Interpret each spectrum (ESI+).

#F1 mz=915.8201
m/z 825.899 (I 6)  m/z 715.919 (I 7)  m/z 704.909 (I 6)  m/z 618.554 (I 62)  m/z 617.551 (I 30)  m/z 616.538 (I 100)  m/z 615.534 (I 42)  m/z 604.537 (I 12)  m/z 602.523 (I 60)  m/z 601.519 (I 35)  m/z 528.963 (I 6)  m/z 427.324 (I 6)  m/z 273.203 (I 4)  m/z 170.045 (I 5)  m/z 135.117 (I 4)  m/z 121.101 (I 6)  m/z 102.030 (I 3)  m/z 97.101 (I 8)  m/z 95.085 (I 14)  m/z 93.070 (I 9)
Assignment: The ion is C58H108NO6+. The selected precursor is its M+1 isotope peak. Retention 12.7 min. Collision energy 35.

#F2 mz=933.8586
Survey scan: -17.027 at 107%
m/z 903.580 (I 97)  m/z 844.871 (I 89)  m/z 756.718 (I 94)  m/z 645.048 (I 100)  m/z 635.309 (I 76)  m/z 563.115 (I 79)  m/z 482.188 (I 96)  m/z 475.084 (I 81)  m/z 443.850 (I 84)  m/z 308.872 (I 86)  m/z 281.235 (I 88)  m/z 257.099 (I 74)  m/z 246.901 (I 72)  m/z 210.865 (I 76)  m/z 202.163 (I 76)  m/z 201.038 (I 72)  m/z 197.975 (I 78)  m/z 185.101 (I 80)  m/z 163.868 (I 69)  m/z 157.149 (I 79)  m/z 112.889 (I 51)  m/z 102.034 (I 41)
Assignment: Tentative composition C58H113N2O6+. This ion alone may not settle the call. Some main peaks are unassigned, so the spectrum may be mixed. Retention 12.8 min. Collision energy 35.

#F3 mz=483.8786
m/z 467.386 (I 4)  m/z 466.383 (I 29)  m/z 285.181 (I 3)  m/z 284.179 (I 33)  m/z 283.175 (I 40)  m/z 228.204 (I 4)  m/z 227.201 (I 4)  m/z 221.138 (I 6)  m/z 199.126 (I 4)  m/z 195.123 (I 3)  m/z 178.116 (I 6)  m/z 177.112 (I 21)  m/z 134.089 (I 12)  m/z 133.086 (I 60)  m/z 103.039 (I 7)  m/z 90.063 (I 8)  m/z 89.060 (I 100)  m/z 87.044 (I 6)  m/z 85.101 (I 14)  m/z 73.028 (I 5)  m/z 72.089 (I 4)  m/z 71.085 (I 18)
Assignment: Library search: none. No confident formula. Small ions: 103.039 C4H7O3+, 89.060 C4H9O2+, 87.044 C4H7O2+, 85.101 C6H13+, 73.028 C3H5O2+, 71.085 C5H11+. Often a marker: 89.060 (polyethylene glycol unit); isomers are possible. The spectrum may be mixed. Retention 12.8 min. Collision energy 35.

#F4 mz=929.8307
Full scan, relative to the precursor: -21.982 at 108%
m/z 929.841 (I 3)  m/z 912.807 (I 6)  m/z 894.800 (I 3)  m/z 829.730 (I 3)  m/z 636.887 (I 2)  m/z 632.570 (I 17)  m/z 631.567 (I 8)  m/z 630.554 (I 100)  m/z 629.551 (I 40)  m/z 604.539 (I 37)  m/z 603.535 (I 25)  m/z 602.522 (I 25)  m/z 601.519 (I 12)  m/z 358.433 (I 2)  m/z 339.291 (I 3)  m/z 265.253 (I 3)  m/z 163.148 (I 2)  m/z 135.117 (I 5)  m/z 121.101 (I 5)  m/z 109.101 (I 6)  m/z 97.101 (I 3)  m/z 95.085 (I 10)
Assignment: Tentative composition C58H109N2O6+. This ion alone may not settle the call. Confidence 0.88. Retention 12.9 min. Collision energy 35.
Peak formulas, by exact mass: 631.567: C41H75O4+ | 629.551: C41H73O4+ | 603.535: C39H71O4+ | 601.519: C39H69O4+ | 135.117: C10H15+ | 121.101: C9H13+ | 109.101: C8H13+ | 95.085: C7H11+

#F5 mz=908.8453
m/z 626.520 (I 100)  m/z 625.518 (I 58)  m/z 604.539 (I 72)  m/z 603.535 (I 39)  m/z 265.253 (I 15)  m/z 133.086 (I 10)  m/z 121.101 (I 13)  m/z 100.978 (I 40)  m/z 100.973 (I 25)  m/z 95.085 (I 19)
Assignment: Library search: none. No confident formula. Small ions: 121.101 C9H13+, 95.085 C7H11+. The spectrum may be mixed. Retention 12.9 min. Collision energy 35.

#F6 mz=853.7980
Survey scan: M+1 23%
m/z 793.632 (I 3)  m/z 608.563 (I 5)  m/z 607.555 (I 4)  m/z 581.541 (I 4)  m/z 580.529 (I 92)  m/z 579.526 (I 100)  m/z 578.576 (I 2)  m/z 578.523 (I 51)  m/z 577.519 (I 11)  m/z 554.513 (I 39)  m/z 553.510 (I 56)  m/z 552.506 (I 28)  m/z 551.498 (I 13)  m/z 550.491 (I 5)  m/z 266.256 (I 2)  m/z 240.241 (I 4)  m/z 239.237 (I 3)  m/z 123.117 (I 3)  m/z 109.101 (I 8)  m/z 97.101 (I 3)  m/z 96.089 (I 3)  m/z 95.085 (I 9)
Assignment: The ion is C52H105N2O6+. This ion alone may not settle the call. Retention 12.9 min. Collision energy 35.

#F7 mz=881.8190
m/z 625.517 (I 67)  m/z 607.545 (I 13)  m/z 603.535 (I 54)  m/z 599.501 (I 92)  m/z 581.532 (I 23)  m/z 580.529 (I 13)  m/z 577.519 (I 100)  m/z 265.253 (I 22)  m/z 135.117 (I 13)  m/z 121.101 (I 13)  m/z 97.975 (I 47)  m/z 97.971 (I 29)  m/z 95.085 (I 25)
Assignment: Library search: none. No confident formula. Small ions: 135.117 C10H15+, 121.101 C9H13+, 95.085 C7H11+. The spectrum may be mixed. Retention 12.9 min. Collision energy 35.

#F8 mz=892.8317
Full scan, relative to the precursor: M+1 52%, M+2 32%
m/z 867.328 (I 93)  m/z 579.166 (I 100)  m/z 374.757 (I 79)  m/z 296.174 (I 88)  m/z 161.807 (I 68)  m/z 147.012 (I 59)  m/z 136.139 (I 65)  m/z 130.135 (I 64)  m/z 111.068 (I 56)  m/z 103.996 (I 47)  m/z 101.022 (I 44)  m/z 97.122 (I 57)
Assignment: The ion is C56H110NO6+. This scan alone may not settle the call. Some main peaks are unassigned, so the spectrum may be mixed. Retention 12.9 min. Collision energy 35.

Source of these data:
Organism: Homo sapiens
Instrument: Obitrap ID-X Tribrid
Sample: decomposition stage: Skeletonised; time: 834 days post-mortem; clinical group: deceased body donor; method: reversed-phase C18, positive ESI, lipidomics; material: tibial bone
Study: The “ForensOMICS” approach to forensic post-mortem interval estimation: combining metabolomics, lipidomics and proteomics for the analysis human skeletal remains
